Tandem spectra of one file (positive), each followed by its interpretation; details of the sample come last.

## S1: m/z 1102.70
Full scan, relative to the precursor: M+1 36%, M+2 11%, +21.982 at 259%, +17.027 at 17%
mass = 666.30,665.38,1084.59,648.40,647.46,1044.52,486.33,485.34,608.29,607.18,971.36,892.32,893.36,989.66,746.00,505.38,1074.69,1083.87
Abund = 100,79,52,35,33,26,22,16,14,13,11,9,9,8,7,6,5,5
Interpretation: Best ion formula, uncertain: C56H100N3O18+. This spectrum alone may not be enough to confirm it. Estimated probability 0.53. It comes off at 5.6 min. CE 35.

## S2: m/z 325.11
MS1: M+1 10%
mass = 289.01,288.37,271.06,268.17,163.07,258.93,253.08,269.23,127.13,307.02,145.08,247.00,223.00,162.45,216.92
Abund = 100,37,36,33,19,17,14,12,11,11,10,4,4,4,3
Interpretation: Best ion formula, uncertain: C12H21O10+. This spectrum alone may not be enough to confirm it. It comes off at 6.4 min. CE 35.

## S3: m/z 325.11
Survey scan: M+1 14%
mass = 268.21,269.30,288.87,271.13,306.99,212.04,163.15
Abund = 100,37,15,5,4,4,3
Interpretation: Best ion formula, uncertain: C12H21O10+. This spectrum alone may not be enough to confirm it. It comes off at 6.6 min. CE 35.

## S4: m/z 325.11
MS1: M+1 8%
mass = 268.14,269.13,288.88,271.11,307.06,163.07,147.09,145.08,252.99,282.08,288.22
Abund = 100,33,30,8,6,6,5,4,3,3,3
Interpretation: Best ion formula, uncertain: C12H21O10+. This spectrum alone may not be enough to confirm it. It comes off at 6.7 min. CE 35.

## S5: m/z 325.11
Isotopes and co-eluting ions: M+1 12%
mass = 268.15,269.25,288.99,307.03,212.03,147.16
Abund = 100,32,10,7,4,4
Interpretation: Best ion formula, uncertain: C12H21O10+. This spectrum alone may not be enough to confirm it. It comes off at 6.7 min. CE 35.

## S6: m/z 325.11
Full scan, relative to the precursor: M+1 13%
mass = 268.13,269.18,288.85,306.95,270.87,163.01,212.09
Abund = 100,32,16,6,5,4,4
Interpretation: Best ion formula, uncertain: C12H21O10+. This spectrum alone may not be enough to confirm it. It comes off at 6.8 min. CE 35.

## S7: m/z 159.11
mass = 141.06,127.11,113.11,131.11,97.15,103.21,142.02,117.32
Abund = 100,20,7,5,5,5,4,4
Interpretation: Best ion formula, uncertain: C7H15N2O2+. This spectrum alone may not be enough to confirm it. It comes off at 6.9 min. CE 35.

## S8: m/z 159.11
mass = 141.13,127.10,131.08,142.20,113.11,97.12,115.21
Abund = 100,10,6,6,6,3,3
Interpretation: Best ion formula, uncertain: C7H15N2O2+. This spectrum alone may not be enough to confirm it. It comes off at 6.9 min. CE 35.

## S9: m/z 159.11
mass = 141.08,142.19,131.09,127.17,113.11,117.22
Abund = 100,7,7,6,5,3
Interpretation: Best ion formula, uncertain: C7H15N2O2+. This spectrum alone may not be enough to confirm it. It comes off at 6.9 min. CE 35.

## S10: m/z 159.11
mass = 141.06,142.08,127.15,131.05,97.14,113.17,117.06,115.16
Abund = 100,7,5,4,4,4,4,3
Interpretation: Best ion formula, uncertain: C7H15N2O2+. This spectrum alone may not be enough to confirm it. It comes off at 7.0 min. CE 35.

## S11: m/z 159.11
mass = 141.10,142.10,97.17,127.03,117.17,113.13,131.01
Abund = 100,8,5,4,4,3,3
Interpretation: Best ion formula, uncertain: C7H15N2O2+. This spectrum alone may not be enough to confirm it. It comes off at 7.0 min. CE 35.

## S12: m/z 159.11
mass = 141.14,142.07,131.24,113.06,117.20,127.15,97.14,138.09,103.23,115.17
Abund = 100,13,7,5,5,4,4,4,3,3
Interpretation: Best ion formula, uncertain: C7H15N2O2+. This spectrum alone may not be enough to confirm it. It comes off at 7.1 min. CE 35.

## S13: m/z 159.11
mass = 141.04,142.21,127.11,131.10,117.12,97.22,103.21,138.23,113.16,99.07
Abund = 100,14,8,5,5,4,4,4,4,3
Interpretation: Best ion formula, uncertain: C7H15N2O2+. This spectrum alone may not be enough to confirm it. It comes off at 7.1 min. CE 35.

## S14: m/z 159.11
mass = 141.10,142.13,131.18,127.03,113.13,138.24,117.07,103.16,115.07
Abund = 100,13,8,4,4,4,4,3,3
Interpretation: Best ion formula, uncertain: C7H15N2O2+. This spectrum alone may not be enough to confirm it. Estimated probability 0.79. It comes off at 7.1 min. CE 35.
Chance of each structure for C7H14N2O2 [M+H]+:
- N,N-dimethylmorpholine-4-carboxamide, CN(C)C(=O)N1CCOCC1 (48%)
- none of these (52%)

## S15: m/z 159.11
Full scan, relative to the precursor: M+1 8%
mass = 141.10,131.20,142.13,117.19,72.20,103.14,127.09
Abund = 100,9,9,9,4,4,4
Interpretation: Best ion formula, uncertain: C7H15N2O2+. This spectrum alone may not be enough to confirm it. It comes off at 7.2 min. CE 35.

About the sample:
Study organism: Brassica oleracea var. capitata
Acquired on: LTQ-FT (Thermo Fisher Scientific)
Sample metadata: cultivar: YR Seisyun; treatment: 6t compost; organism: Brassica oleracea var. capitata
Study: Effect of compost for cabbage metabolites
Repository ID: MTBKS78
